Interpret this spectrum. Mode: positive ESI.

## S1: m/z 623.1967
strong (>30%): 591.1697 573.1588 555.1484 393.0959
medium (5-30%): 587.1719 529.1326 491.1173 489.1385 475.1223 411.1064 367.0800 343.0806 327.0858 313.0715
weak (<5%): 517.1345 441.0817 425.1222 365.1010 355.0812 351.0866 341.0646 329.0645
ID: The ion is C29H35O15+. A better scan would help confirm this. Elutes at 5.2 min.

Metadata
Sample origin: Senna alexandrina
MS platform: Orbitrap Fusion
Sample: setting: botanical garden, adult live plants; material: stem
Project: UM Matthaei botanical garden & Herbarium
